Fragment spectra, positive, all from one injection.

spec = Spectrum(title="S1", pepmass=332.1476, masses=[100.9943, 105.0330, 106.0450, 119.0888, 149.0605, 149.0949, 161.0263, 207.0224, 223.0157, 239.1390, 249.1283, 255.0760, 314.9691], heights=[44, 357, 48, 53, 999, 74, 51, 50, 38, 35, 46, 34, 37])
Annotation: Likely Diethylene glycol dibenzoate, O=C(OCCOCCOC(=O)c1ccccc1)c1ccccc1 (C18H18O5, [M+NH4]+). This scan alone may not settle the call. Estimated probability 0.87. Observed at 86 s.
Ranked candidates for C18H18O5 [M+NH4]+: Diethylene glycol dibenzoate, O=C(OCCOCCOC(=O)c1ccccc1)c1ccccc1, p=87%; not listed, p=13%
Peak formulas, by exact mass: 149.0605: C9H9O2+; 105.0330: C7H5O+ benzoyl

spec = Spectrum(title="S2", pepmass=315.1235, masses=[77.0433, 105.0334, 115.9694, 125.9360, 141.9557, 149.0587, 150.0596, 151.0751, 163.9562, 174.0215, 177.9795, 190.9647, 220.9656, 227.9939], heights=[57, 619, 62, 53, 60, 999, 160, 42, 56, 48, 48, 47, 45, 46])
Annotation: The ion is C18H19O5+. This scan alone may not settle the call. Observed at 98 s.

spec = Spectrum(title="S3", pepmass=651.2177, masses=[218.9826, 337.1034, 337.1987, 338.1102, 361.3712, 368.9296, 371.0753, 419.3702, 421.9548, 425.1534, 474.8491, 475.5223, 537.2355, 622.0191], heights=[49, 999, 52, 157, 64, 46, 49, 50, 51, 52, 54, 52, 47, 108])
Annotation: Best ion formula, uncertain: C36H36NaO10+. This scan alone may not settle the call. Estimated probability 0.81. Observed at 100 s.
Peak formulas, by exact mass: 425.1534: C29H22NaO2+; 338.1102: C27H14+•; 337.1034: C18H18NaO5+

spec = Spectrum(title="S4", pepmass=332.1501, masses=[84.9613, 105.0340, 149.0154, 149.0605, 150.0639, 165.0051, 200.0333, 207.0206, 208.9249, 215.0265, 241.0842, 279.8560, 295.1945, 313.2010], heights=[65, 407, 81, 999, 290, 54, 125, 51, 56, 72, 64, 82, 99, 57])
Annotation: Best structure, with high confidence: Diethylene glycol dibenzoate, O=C(OCCOCCOC(=O)c1ccccc1)c1ccccc1 (C18H18O5, [M+NH4]+). Likely class: Benzene and substituted derivatives. This scan alone may not settle the call. Estimated probability 0.90. Observed at 126 s.
Ranked candidates for C18H18O5 [M+NH4]+: Diethylene glycol dibenzoate, O=C(OCCOCCOC(=O)c1ccccc1)c1ccccc1, p=90%; not listed, p=10%
Peak formulas, by exact mass: 200.0333: C11H6NO3+; 149.0605: C9H9O2+; 105.0340: C7H5O+ benzoyl

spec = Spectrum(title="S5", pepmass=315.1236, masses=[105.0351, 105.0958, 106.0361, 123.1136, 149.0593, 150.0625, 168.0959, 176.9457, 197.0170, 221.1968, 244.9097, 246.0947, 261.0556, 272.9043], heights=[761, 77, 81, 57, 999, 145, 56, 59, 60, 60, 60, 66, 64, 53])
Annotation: Likely Diethylene glycol dibenzoate, O=C(OCCOCCOC(=O)c1ccccc1)c1ccccc1 (C18H18O5, [M+H]+). This scan alone may not settle the call. Estimated probability 0.86. Observed at 129 s.
Ranked candidates for C18H18O5 [M+H]+: Diethylene glycol dibenzoate, O=C(OCCOCCOC(=O)c1ccccc1)c1ccccc1, p=86%; not listed, p=14%
Peak formulas, by exact mass: 149.0593: C9H9O2+

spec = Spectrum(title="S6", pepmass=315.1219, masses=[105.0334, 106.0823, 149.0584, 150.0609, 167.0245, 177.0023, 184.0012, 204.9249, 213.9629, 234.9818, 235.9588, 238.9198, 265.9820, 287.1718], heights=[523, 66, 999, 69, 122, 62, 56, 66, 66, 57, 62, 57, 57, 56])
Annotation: The ion is C18H19O5+. This scan alone may not settle the call. Observed at 163 s.

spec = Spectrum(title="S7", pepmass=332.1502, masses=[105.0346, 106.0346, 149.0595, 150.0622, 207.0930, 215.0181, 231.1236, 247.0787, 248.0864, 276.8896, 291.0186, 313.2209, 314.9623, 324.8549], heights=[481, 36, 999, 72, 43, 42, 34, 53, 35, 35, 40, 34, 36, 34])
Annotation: Best structure, with high confidence: Diethylene glycol dibenzoate, O=C(OCCOCCOC(=O)c1ccccc1)c1ccccc1 (C18H18O5, [M+NH4]+). This scan alone may not settle the call. Estimated probability 0.90. Observed at 165 s.
Ranked candidates for C18H18O5 [M+NH4]+: Diethylene glycol dibenzoate, O=C(OCCOCCOC(=O)c1ccccc1)c1ccccc1, p=90%; not listed, p=10%
Peak formulas, by exact mass: 149.0595: C9H9O2+

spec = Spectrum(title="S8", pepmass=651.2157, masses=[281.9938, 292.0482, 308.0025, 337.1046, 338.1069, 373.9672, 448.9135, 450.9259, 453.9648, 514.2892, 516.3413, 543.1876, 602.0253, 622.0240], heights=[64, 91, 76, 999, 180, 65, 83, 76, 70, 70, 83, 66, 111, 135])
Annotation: Best ion formula, uncertain: C36H36NaO10+. This ion alone may not settle the call. Estimated probability 0.58. Observed at 170 s.
Peak formulas, by exact mass: 337.1046: C18H18NaO5+

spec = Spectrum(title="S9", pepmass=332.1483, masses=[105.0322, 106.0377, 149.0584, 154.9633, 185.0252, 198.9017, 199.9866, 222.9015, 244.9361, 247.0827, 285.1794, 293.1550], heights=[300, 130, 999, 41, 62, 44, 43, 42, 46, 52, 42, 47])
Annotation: The ion is C18H22NO5+. This scan alone may not settle the call. Observed at 193 s.

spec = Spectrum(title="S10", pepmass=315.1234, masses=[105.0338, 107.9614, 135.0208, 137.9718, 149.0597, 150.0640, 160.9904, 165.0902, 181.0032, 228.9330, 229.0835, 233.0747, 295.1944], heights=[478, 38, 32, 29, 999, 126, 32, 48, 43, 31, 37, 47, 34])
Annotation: Tentatively Diethylene glycol dibenzoate, O=C(OCCOCCOC(=O)c1ccccc1)c1ccccc1 (C18H18O5, [M+H]+). Likely class: Benzene and substituted derivatives. This scan alone may not settle the call. Estimated probability 0.68. Observed at 195 s.
Ranked candidates for C18H18O5 [M+H]+: Diethylene glycol dibenzoate, O=C(OCCOCCOC(=O)c1ccccc1)c1ccccc1, p=68%; not listed, p=32%
Peak formulas, by exact mass: 165.0902: C10H13O2+; 149.0597: C9H9O2+; 105.0338: C7H5O+

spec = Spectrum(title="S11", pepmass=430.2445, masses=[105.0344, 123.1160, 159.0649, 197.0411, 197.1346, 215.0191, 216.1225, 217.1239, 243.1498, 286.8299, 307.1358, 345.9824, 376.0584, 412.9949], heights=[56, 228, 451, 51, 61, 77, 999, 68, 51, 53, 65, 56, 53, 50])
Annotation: Best ion formula, uncertain: C21H36NO8+. This scan alone may not settle the call. Estimated probability 0.69. Observed at 205 s.
Peak formulas, by exact mass: 216.1225: C10H18NO4+; 215.0191: C8H7O7+; 159.0649: C7H11O4+; 123.1160: C9H15+; 105.0344: C7H5O+

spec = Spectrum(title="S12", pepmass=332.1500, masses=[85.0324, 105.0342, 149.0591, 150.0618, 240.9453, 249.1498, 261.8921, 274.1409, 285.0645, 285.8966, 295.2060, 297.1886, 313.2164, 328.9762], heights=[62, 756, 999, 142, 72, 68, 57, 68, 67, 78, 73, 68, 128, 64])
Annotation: Likely Diethylene glycol dibenzoate, O=C(OCCOCCOC(=O)c1ccccc1)c1ccccc1 (C18H18O5, [M+NH4]+). This scan alone may not settle the call. Estimated probability 0.83. Observed at 216 s.
Ranked candidates for C18H18O5 [M+NH4]+: Diethylene glycol dibenzoate, O=C(OCCOCCOC(=O)c1ccccc1)c1ccccc1, p=83%; not listed, p=17%
Peak formulas, by exact mass: 249.1498: C15H21O3+ (C3HNO2 lost); 149.0591: C9H9O2+; 105.0342: C7H5O+ benzoyl

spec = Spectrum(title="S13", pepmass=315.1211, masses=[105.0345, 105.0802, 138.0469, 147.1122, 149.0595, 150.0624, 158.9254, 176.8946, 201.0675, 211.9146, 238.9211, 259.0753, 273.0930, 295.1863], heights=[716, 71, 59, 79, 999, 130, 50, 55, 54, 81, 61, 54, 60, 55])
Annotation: Tentatively Diethylene glycol dibenzoate, O=C(OCCOCCOC(=O)c1ccccc1)c1ccccc1 (C18H18O5, [M+H]+). This scan alone may not settle the call. Estimated probability 0.63. Observed at 226 s.
Ranked candidates for C18H18O5 [M+H]+: Diethylene glycol dibenzoate, O=C(OCCOCCOC(=O)c1ccccc1)c1ccccc1, p=63%; not listed, p=37%
Peak formulas, by exact mass: 149.0595: C9H9O2+; 105.0345: C7H5O+

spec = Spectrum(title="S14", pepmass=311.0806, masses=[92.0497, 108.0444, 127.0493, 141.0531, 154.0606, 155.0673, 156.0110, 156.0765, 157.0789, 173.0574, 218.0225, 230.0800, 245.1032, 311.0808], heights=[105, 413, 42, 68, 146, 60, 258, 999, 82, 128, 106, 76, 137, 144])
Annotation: Likely Sulfadimethoxine, COc1cc(NS(=O)(=O)c2ccc(N)cc2)nc(OC)n1 (C12H14N4O4S, [M+H]+). Estimated probability 0.78. Observed at 231 s.
Ranked candidates for C12H14N4O4S [M+H]+: Sulfadimethoxine, COc1cc(NS(=O)(=O)c2ccc(N)cc2)nc(OC)n1, p=78%; sulphamoprine, COc1cc(OC)nc(NS(=O)(=O)c2ccc(N)cc2)n1, p=9%; Sulfadoxine, COc1ncnc(NS(=O)(=O)c2ccc(N)cc2)c1OC, p=5%; not listed, p=8%
Peak formulas, by exact mass: 311.0808: C12H15N4O4S+ precursor; 245.1032: C12H13N4O2+ (H2O2S lost); 218.0225: C6H8N3O4S+ (C6H7N lost); 173.0574: C9H7N3O+•; 156.0765: C6H10N3O2+; 156.0110: C6H6NO2S+; 154.0606: C6H8N3O2+; 127.0493: C5H7N2O2+; 108.0444: C6H6NO+; 92.0497: C6H6N+

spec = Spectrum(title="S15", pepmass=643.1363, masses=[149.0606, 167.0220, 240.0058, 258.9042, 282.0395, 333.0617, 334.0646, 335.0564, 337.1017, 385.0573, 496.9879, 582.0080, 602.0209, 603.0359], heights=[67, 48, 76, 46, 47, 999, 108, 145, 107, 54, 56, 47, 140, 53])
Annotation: Best ion formula, uncertain: C24H28N8NaO8S2+. This scan alone may not settle the call. Estimated probability 0.78. Observed at 236 s.

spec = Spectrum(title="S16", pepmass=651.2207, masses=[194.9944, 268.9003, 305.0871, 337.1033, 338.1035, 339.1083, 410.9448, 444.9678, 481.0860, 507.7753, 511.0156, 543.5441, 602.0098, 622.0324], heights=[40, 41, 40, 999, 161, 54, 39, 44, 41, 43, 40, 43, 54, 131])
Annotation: Tentatively Diethylene glycol dibenzoate, O=C(OCCOCCOC(=O)c1ccccc1)c1ccccc1 (C18H18O5, [2M+Na]+). This ion alone may not settle the call. Estimated probability 0.51. Observed at 246 s.
Peak formulas, by exact mass: 337.1033: C18H18NaO5+

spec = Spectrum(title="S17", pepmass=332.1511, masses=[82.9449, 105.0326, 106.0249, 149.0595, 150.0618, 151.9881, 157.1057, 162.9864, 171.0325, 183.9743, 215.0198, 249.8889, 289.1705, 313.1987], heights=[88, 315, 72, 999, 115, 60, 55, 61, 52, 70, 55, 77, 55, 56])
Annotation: Likely Diethylene glycol dibenzoate, O=C(OCCOCCOC(=O)c1ccccc1)c1ccccc1 (C18H18O5, [M+NH4]+). This scan alone may not settle the call. Estimated probability 0.76. Observed at 251 s.
Ranked candidates for C18H18O5 [M+NH4]+: Diethylene glycol dibenzoate, O=C(OCCOCCOC(=O)c1ccccc1)c1ccccc1, p=76%; not listed, p=24%
Peak formulas, by exact mass: 149.0595: C9H9O2+; 105.0326: C7H5O+ benzoyl

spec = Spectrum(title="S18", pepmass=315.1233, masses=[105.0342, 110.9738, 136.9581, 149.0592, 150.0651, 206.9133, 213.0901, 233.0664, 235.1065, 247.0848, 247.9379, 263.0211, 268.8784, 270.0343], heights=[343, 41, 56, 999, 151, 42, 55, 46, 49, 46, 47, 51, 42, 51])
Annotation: [M+H]+ of C18H18O5; probably Diethylene glycol dibenzoate, O=C(OCCOCCOC(=O)c1ccccc1)c1ccccc1 or a near isomer. Estimated probability 0.85. Observed at 257 s.
Ranked candidates for C18H18O5 [M+H]+: Diethylene glycol dibenzoate, O=C(OCCOCCOC(=O)c1ccccc1)c1ccccc1, p=44%; not listed, p=56%
Peak formulas, by exact mass: 213.0901: C14H13O2+; 149.0592: C9H9O2+; 105.0342: C7H5O+

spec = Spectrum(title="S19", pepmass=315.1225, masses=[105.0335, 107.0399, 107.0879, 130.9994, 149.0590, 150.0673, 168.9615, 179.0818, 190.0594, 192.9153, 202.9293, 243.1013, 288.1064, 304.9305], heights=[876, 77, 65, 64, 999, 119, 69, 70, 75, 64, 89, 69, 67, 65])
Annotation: Likely Diethylene glycol dibenzoate, O=C(OCCOCCOC(=O)c1ccccc1)c1ccccc1 (C18H18O5, [M+H]+). This scan alone may not settle the call. Estimated probability 0.87. Observed at 291 s.
Ranked candidates for C18H18O5 [M+H]+: Diethylene glycol dibenzoate, O=C(OCCOCCOC(=O)c1ccccc1)c1ccccc1, p=87%; not listed, p=13%
Peak formulas, by exact mass: 243.1013: C15H15O3+ (C3H4O2 lost); 150.0673: C9H10O2+•; 149.0590: C9H9O2+; 105.0335: C7H5O+ benzoyl

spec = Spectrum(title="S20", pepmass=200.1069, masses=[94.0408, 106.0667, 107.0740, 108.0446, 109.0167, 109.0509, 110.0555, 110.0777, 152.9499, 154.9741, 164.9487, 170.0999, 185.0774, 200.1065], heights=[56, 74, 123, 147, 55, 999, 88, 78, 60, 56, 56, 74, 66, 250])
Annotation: The ion is C13H14NO+. This scan alone may not settle the call. Observed at 306 s.

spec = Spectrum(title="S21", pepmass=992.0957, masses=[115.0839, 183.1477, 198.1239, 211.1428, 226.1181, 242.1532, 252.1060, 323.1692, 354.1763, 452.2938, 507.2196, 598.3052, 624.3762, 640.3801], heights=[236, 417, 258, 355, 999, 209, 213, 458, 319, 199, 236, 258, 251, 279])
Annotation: No annotation. Observed at 308 s.

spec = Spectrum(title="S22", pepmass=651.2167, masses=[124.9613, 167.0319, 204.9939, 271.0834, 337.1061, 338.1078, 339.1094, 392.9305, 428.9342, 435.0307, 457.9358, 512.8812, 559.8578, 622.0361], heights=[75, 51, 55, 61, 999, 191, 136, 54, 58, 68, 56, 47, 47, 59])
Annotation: Tentative formulas, best first: C31H36N2NaO12+ (56% of fragment height). Observed at 312 s.

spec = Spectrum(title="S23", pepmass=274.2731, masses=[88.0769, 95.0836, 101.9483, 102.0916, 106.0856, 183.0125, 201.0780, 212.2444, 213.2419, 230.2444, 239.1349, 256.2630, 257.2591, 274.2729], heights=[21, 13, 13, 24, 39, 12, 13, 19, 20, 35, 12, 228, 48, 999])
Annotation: The ion is C16H36NO2+. This scan alone may not settle the call. Estimated probability 0.97. Observed at 319 s.
Ranked candidates: Palmitic acid, CCCCCCCCCCCCCCCC(=O)O as [M+NH4]+, p=30%; Lauryldiethanolamine, CCCCCCCCCCCCN(CCO)CCO as [M+H]+, p=15%; Methyl pentadecanoate, CCCCCCCCCCCCCCC(=O)OC as [M+NH4]+, p=3%; not listed, p=52%
Peak formulas, by exact mass: 274.2729: C16H36NO2+ precursor; 256.2630: C16H34NO+ (H2O lost); 106.0856: C4H12NO2+; 102.0916: C5H12NO+

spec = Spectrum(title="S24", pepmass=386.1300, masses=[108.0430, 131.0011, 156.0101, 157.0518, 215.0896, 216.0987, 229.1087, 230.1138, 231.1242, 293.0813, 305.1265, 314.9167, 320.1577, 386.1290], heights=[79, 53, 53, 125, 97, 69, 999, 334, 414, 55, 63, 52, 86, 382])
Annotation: Ion C18H20N5O3S+, likely [M+H]+ of C18H19N5O3S; structure open. This scan alone may not settle the call. Estimated probability 0.70. Observed at 322 s.
Ranked candidates for C18H19N5O3S [M+H]+: Nc1ccc(S(=O)(=O)Nc2nc3ccccc3nc2N2CCOCC2)cc1, p=7%; COc1ccc(C)c(Nc2nccnc2NS(=O)(=O)c2cccc(N)c2)c1, p=6%; not listed, p=87%
Peak formulas, by exact mass: 386.1290: C18H20N5O3S+ precursor; 231.1242: C12H15N4O+; 229.1087: C12H13N4O+; 215.0896: C14H15S+

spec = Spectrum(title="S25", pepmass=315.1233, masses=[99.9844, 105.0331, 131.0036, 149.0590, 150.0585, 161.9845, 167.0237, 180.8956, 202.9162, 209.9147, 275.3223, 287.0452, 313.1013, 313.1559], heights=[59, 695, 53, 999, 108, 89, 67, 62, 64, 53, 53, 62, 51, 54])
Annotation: [M+H]+ of C18H18O5; probably Diethylene glycol dibenzoate, O=C(OCCOCCOC(=O)c1ccccc1)c1ccccc1 or a near isomer. This scan alone may not settle the call. Estimated probability 0.71. Observed at 327 s.
Ranked candidates for C18H18O5 [M+H]+: Diethylene glycol dibenzoate, O=C(OCCOCCOC(=O)c1ccccc1)c1ccccc1, p=34%; 2-[2-(2-benzoyloxyethoxy)ethyl]benzoic acid, O=C(OCCOCCc1ccccc1C(=O)O)c1ccccc1, p=3%; not listed, p=63%
Peak formulas, by exact mass: 149.0590: C9H9O2+; 105.0331: C7H5O+

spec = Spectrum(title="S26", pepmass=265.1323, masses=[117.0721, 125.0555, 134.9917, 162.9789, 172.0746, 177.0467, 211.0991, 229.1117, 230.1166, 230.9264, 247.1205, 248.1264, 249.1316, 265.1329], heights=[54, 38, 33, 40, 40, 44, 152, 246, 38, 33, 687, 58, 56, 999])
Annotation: Best ion formula, uncertain: C17H17N2O+. This scan alone may not settle the call. Observed at 367 s.

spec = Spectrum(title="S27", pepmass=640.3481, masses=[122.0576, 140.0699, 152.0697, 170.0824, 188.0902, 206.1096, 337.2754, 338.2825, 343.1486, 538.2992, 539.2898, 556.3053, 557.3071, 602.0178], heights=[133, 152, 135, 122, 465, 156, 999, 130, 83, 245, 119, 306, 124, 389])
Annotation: Tentatively Hexosyl LPE 18:2, CCCCCC=CCC=CCCCCCCCC(=O)OC(CO)COP(=O)(O)OCCNC1OC(CO)C(O)C(O)C1O or a related isomer (C29H54NO12P, [M+H]+). This scan alone may not settle the call. Estimated probability 0.51. Observed at 369 s.
Ranked candidates for C29H54NO12P [M+H]+: Hexosyl LPE 18:2, CCCCCC=CCC=CCCCCCCCC(=O)OC(CO)COP(=O)(O)OCCNC1OC(CO)C(O)C(O)C1O, p=26%; CCCCCC=CCC=CCCCCCCCC(=O)OC(CO)COP(=O)(O)OCCNCC1(O)OCC(O)C(O)C1O, p=14%; CCCCCC=CCC=CCCCCCCCC(=O)OCC(O)COP(=O)(O)OCCNCC1(O)OCC(O)C(O)C1O, p=13%; not listed, p=47%
Peak formulas, by exact mass: 556.3053: C28H47NO8P+ (CH8O4 lost); 343.1486: C27H19+; 337.2754: C21H37O3+; 152.0697: C8H10NO2+; 140.0699: C7H10NO2+

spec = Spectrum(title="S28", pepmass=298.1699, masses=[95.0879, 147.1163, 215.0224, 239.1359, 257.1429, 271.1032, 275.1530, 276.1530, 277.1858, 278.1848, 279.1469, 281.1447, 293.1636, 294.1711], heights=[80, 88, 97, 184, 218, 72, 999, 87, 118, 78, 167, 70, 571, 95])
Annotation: Unassigned. Observed at 417 s.

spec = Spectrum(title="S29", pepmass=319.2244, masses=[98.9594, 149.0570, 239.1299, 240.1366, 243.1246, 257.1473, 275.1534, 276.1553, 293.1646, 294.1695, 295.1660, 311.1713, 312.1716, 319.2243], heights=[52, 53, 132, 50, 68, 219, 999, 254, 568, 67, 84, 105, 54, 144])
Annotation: The ion is C18H32NaO3+. This ion alone may not settle the call. Some main peaks are unassigned, so the spectrum may be mixed. Observed at 418 s.

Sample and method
Organism or sample type: Homo sapiens
Mass spectrometer: maXis
Study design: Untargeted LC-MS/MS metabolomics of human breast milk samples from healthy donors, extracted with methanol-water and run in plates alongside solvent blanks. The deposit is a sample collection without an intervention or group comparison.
Sample metadata: extract: methanol-water (4:1); material: breast milk; clinical group: healthy; method: positive ESI, C18 RP-UPLC, maXis Impact, 5 uL injection
Accession: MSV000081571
